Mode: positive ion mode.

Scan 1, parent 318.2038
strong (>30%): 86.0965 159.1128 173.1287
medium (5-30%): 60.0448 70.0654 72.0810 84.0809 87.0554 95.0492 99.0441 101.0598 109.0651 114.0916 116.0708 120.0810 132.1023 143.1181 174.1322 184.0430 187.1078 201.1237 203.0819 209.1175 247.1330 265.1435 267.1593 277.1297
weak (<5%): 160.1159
[M+H]+ of C14H27N3O5; a weak lead is Ser-Val-Leu, CC(C)CC(NC(=O)C(NC(=O)C(N)CO)C(C)C)C(=O)O or something close to it. Likely class: Carboxylic acids and derivatives. Estimated probability 0.51. Elutes at 129 s.
Ranked candidates for C14H27N3O5 [M+H]+: 20% Ser-Val-Ile, CCC(C)C(NC(=O)C(NC(=O)C(N)CO)C(C)C)C(=O)O; 15% Ser-Val-Leu, CC(C)CC(NC(=O)C(NC(=O)C(N)CO)C(C)C)C(=O)O; 7% Ser-Leu-Val, CC(C)CC(NC(=O)C(N)CO)C(=O)NC(C(=O)O)C(C)C; 58% something else
Fragment ions: 60.0448 C2H6NO+; 70.0654 C4H8N+; 72.0810 C4H10N+; 84.0809 C5H10N+; 86.0965 C5H12N+; 87.0554 C3H7N2O+; 95.0492 C6H7O+; 99.0441 C5H7O2+; 101.0598 C5H9O2+; 109.0651 C7H9O+; 114.0916 C6H12NO+; 116.0708 C5H10NO2+; 120.0810 C8H10N+; 132.1023 C6H14NO2+; 143.1181 C7H15N2O+; 159.1128 C7H15N2O2+; 173.1287 C8H17N2O2+; 187.1078 C8H15N2O3+; 201.1237 C9H17N2O3+; 209.1175 C12H17O3+

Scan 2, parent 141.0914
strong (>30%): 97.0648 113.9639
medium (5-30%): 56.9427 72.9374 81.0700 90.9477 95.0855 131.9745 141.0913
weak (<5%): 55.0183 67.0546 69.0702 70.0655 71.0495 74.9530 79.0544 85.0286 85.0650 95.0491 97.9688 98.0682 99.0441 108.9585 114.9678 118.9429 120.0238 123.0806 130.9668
Ion formula C8H13O2+; adduct and structure open. Much of the strong signal is not assigned to this ion. Elutes at 133 s.

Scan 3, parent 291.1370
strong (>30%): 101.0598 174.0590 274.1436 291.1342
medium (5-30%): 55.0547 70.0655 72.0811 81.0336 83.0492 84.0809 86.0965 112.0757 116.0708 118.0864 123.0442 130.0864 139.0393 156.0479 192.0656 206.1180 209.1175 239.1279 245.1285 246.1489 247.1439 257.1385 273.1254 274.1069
Small ions: 130.0864 C6H12NO2+, 123.0442 C7H7O2+, 118.0864 C5H12NO2+, 116.0708 C5H10NO2+, 112.0757 C6H10NO+, 101.0598 C5H9O2+, 86.0965 C5H12N+, 84.0809 C5H10N+, 83.0492 C5H7O+, 81.0336 C5H5O+, 72.0811 C4H10N+, 70.0655 C4H8N+, 55.0547 C4H7+. Elutes at 130 s.

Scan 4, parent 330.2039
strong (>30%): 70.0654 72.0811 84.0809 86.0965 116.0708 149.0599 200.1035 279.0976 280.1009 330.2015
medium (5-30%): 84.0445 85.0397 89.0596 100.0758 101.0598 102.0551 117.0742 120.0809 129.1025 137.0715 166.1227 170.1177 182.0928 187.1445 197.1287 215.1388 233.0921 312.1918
Small ions: 170.1177 C9H16NO2+, 166.1227 C10H16NO+, 137.0715 C7H9N2O+, 129.1025 C6H13N2O+, 120.0809 C8H10N+, 116.0708 C5H10NO2+, 102.0551 C4H8NO2+, 101.0598 C5H9O2+, 100.0758 C5H10NO+, 89.0596 C4H9O2+, 86.0965 C5H12N+, 85.0397 C3H5N2O+, 84.0809 C5H10N+, 84.0445 C4H6NO+, 72.0811 C4H10N+, 70.0654 C4H8N+. Elutes at 132 s.

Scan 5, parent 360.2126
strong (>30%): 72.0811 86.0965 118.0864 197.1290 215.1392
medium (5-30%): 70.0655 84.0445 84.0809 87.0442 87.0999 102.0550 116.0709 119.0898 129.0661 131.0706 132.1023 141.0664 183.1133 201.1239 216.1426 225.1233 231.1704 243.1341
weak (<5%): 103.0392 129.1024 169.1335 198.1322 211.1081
[M+H]+ of C16H29N3O6; a weak lead is Glu-Ile-Val, CCC(C)C(NC(=O)C(N)CCC(=O)O)C(=O)NC(C(=O)O)C(C)C or something close to it. Likely class: Polypeptides. Estimated probability 0.51. Elutes at 132 s.
Ranked candidates for C16H29N3O6 [M+H]+: 34% Glu-Ile-Val, CCC(C)C(NC(=O)C(N)CCC(=O)O)C(=O)NC(C(=O)O)C(C)C; 9% Glu-Leu-Val, CC(C)CC(NC(=O)C(N)CCC(=O)O)C(=O)NC(C(=O)O)C(C)C; 57% something else
Fragment ions: 70.0655 C4H8N+; 72.0811 C4H10N+; 84.0445 C4H6NO+; 84.0809 C5H10N+; 86.0965 C5H12N+; 87.0442 C4H7O2+; 102.0550 C4H8NO2+; 116.0709 C5H10NO2+; 118.0864 C5H12NO2+; 129.0661 C5H9N2O2+; 129.1024 C6H13N2O+; 131.0706 C6H11O3+; 132.1023 C6H14NO2+; 141.0664 C6H9N2O2+; 183.1133 C9H15N2O2+; 197.1290 C10H17N2O2+; 201.1239 C9H17N2O3+; 211.1081 C10H15N2O3+; 215.1392 C10H19N2O3+; 225.1233 C11H17N2O3+; 231.1704 C11H23N2O3+; 243.1341 C11H19N2O4+

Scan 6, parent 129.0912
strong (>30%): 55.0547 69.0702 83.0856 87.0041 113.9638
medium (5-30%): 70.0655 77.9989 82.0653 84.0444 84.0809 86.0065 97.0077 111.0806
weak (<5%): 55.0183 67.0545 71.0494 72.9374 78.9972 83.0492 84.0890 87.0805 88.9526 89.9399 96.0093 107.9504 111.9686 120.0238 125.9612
Mass differences fit CH2O2 to 83.0856, C2H4O2 to 69.0702. Small ions: 111.0806 C7H11O+, 84.0809 C5H10N+, 84.0444 C4H6NO+, 83.0856 C6H11+, 82.0653 C5H8N+, 70.0655 C4H8N+, 69.0702 C5H9+, 55.0547 C4H7+. Elutes at 128 s.

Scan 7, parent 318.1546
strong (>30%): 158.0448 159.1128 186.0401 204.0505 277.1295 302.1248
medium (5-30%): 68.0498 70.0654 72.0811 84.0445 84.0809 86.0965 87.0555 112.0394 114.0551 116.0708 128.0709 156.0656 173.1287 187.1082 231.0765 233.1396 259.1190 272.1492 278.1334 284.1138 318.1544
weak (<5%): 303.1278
Ion formula probably C14H24NO7+. Estimated probability 0.78. Elutes at 122 s.
Fragment ions: 68.0498 C4H6N+; 70.0654 C4H8N+; 72.0811 C4H10N+; 84.0445 C4H6NO+; 84.0809 C5H10N+; 86.0965 C5H12N+; 112.0394 C5H6NO2+; 114.0551 C5H8NO2+; 116.0708 C5H10NO2+; 128.0709 C6H10NO2+; 156.0656 C7H10NO3+; 158.0448 C6H8NO4+; 186.0401 C7H8NO5+; 204.0505 C7H10NO6+; 233.1396 C11H21O5+ loss of C3H3NO2; 272.1492 C13H22NO5+ loss of CH2O2; 284.1138 C13H18NO6+ loss of CH6O; 302.1248 C13H20NO7+ loss of CH4; 318.1544 precursor

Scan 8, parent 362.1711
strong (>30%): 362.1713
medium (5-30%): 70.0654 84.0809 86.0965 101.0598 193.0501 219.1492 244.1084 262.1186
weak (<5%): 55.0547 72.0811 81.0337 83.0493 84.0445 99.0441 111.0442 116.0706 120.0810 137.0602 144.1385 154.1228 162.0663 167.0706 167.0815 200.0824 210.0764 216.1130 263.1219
Mass differences fit C6H10O4 to 216.1130. Candidate ion formulas, none certain: C18H24N3O5+ 0.83. The first would be C18H23N3O5 as [M+H]+. If C18H24N3O5+: assigned ions: 262.1186 C13H16N3O3+, 244.1084 C13H14N3O2+, 219.1492 C13H19N2O+, 216.1130 C12H14N3O+, 210.0764 C10H12NO4+, 200.0824 C11H10N3O+, 193.0501 C10H9O4+, 167.0815 C8H11N2O2+, 167.0706 C9H11O3+, 162.0663 C8H8N3O+, 154.1228 C9H16NO+, 144.1385 C8H18NO+, 137.0602 C8H9O2+, 120.0810 C8H10N+, 116.0706 C5H10NO2+, 111.0442 C6H7O2+, 101.0598 C5H9O2+, 99.0441 C5H7O2+, 86.0965 C5H12N+, 84.0809 C5H10N+, 84.0445 C4H6NO+, 83.0493 C5H7O+, 81.0337 C5H5O+, 72.0811 C4H10N+, 70.0654 C4H8N+, 55.0547 C4H7+. Elutes at 123 s.

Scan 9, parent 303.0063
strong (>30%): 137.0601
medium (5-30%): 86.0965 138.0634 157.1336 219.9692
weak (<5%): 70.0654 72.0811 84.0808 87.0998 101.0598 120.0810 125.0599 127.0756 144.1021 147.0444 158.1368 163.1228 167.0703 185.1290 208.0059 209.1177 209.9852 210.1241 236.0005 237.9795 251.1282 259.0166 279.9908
Small ions: 86.0965 C5H12N+. Elutes at 122 s.

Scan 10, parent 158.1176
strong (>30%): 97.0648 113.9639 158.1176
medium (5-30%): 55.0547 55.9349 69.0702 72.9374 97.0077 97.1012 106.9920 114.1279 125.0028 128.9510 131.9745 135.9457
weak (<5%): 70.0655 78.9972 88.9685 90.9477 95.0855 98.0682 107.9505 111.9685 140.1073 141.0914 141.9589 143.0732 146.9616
Likely formula C8H15NO2 ([M+H]+, ion C8H16NO2+). Elutes at 128 s.

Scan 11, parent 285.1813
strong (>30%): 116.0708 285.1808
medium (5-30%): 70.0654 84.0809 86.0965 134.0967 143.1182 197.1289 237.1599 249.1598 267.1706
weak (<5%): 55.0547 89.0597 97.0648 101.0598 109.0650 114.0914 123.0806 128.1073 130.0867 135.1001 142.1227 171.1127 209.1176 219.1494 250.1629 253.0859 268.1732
Ion formula probably C14H25N2O4+. Estimated probability 0.82. Elutes at 128 s.
Fragment ions: 70.0654 C4H8N+; 84.0809 C5H10N+; 86.0965 C5H12N+; 116.0708 C5H10NO2+; 128.1073 C7H14NO+; 130.0867 C6H12NO2+; 134.0967 C9H12N+; 142.1227 C8H16NO+; 143.1182 C7H15N2O+; 171.1127 C8H15N2O2+; 197.1289 C10H17N2O2+ loss of C4H8O2; 219.1494 C13H19N2O+ loss of CH6O3; 237.1599 C13H21N2O2+ loss of CH4O2; 249.1598 C14H21N2O2+ loss of 2 H2O; 267.1706 C14H23N2O3+ loss of H2O; 285.1808 precursor

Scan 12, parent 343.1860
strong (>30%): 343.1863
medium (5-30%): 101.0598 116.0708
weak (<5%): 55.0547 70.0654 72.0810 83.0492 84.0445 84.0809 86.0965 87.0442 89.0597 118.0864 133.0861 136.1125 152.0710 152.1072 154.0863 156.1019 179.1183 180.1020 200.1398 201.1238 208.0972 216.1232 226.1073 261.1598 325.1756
Ion formula probably C16H27N2O6+. A better scan would help confirm this. Estimated probability 0.80. Elutes at 126 s.
Fragment ions: 55.0547 C4H7+; 70.0654 C4H8N+; 72.0810 C4H10N+; 83.0492 C5H7O+; 84.0445 C4H6NO+; 84.0809 C5H10N+; 86.0965 C5H12N+; 87.0442 C4H7O2+; 89.0597 C4H9O2+; 101.0598 C5H9O2+; 116.0708 C5H10NO2+; 118.0864 C5H12NO2+; 133.0861 C6H13O3+; 136.1125 C9H14N+; 152.0710 C8H10NO2+; 152.1072 C9H14NO+; 154.0863 C8H12NO2+; 156.1019 C8H14NO2+; 179.1183 C10H15N2O+; 180.1020 C10H14NO2+; 201.1238 C9H17N2O3+; 208.0972 C11H14NO3+; 216.1232 C10H18NO4+; 226.1073 C11H16NO4+; 261.1598 C15H21N2O2+ loss of CH6O4; 325.1756 C16H25N2O5+ loss of H2O; 343.1863 precursor

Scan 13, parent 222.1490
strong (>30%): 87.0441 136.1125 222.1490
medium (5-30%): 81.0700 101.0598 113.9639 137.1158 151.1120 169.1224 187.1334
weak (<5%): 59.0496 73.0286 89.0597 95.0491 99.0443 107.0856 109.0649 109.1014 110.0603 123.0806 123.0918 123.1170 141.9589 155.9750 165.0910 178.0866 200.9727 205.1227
Ion formula probably C13H20NO2+. Estimated probability 0.72. Elutes at 127 s.
Fragment ions: 59.0496 C3H7O+; 73.0286 C3H5O2+; 81.0700 C6H9+; 87.0441 C4H7O2+; 95.0491 C6H7O+; 99.0443 C5H7O2+; 101.0598 C5H9O2+; 107.0856 C8H11+; 109.0649 C7H9O+; 109.1014 C8H13+; 110.0603 C6H8NO+; 123.0806 C8H11O+ loss of C5H9NO; 123.1170 C9H15+ loss of C4H5NO2; 136.1125 C9H14N+ loss of C4H6O2; 151.1120 C10H15O+ loss of C3H5NO; 165.0910 C10H13O2+ loss of C3H7N; 169.1224 C10H17O2+ loss of C3H3N; 178.0866 C10H12NO2+ loss of C3H8; 205.1227 C13H17O2+ loss of NH3; 222.1490 precursor

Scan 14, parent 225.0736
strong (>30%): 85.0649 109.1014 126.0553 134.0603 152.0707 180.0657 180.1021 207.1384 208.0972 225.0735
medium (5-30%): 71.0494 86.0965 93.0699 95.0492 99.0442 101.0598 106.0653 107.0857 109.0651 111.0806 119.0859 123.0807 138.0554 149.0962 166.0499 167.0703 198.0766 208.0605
Small ions: 152.0707 C8H10NO2+, 123.0807 C8H11O+, 111.0806 C7H11O+, 109.0651 C7H9O+, 106.0653 C7H8N+, 101.0598 C5H9O2+, 99.0442 C5H7O2+, 95.0492 C6H7O+, 93.0699 C7H9+, 85.0649 C5H9O+, 71.0494 C4H7O+. Elutes at 125 s.

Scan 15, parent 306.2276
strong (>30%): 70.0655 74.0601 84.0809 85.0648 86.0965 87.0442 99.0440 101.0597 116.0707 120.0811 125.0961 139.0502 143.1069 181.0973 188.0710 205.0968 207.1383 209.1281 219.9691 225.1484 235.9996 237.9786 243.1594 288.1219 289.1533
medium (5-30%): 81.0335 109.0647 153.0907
Ion formula probably C15H32NO5+. Estimated probability 0.59. Elutes at 125 s.
Fragment ions: 70.0655 C4H8N+; 74.0601 C3H8NO+; 81.0335 C5H5O+; 84.0809 C5H10N+; 85.0648 C5H9O+; 86.0965 C5H12N+; 87.0442 C4H7O2+; 99.0440 C5H7O2+; 101.0597 C5H9O2+; 109.0647 C7H9O+; 116.0707 C5H10NO2+; 120.0811 C8H10N+; 125.0961 C8H13O+; 143.1069 C8H15O2+; 153.0907 C9H13O2+; 207.1383 C13H19O2+ loss of C2H13NO3; 225.1484 C13H21O3+ loss of C2H11NO2; 243.1594 C13H23O4+ loss of C2H9NO

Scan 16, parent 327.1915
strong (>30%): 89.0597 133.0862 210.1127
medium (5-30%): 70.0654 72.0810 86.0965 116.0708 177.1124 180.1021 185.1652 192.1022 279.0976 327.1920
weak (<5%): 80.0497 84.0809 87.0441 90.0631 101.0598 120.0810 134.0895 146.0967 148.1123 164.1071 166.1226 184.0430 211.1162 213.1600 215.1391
Likely formula C16H26N2O5 ([M+H]+, ion C16H27N2O5+). Estimated probability 0.77. Elutes at 132 s.
Fragment ions: 70.0654 C4H8N+; 72.0810 C4H10N+; 86.0965 C5H12N+; 89.0597 C4H9O2+; 116.0708 C5H10NO2+; 120.0810 C8H10N+; 133.0862 C6H13O3+; 177.1124 C8H17O4+; 180.1021 C10H14NO2+; 185.1652 C10H21N2O+; 192.1022 C11H14NO2+; 210.1127 C11H16NO3+; 327.1920 precursor

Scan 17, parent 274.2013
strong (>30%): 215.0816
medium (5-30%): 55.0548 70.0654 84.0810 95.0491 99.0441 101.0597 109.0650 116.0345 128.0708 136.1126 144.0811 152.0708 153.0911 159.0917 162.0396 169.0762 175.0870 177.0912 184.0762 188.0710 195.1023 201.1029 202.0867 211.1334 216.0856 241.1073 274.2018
Ion formula probably C14H28NO4+. A better scan would help confirm this. Much of the strong signal is not assigned to this ion. Elutes at 124 s.

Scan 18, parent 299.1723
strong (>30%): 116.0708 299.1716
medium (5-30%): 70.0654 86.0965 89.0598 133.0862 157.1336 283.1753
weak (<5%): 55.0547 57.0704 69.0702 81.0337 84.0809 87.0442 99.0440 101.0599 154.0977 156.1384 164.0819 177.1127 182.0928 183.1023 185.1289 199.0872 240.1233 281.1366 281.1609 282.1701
Small ions: 157.1336 C8H17N2O+, 156.1384 C9H18NO+, 154.0977 C7H12N3O+, 133.0862 C6H13O3+, 116.0708 C5H10NO2+, 101.0599 C5H9O2+, 99.0440 C5H7O2+, 89.0598 C4H9O2+, 87.0442 C4H7O2+, 86.0965 C5H12N+, 84.0809 C5H10N+, 81.0337 C5H5O+, 70.0654 C4H8N+, 69.0702 C5H9+, 55.0547 C4H7+. Candidate ion formulas, none certain: C13H23N4O4+ 0.48. Elutes at 122 s.

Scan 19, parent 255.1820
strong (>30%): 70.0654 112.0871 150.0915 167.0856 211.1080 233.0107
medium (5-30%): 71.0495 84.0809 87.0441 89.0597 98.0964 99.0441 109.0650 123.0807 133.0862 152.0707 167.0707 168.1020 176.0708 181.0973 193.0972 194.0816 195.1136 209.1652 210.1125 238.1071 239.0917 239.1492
Small ions: 152.0707 C8H10NO2+, 150.0915 C9H12NO+, 112.0871 C5H10N3+, 98.0964 C6H12N+, 84.0809 C5H10N+, 70.0654 C4H8N+. Elutes at 128 s.

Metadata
Organism: Homo sapiens
Instrument: Q Exactive
Study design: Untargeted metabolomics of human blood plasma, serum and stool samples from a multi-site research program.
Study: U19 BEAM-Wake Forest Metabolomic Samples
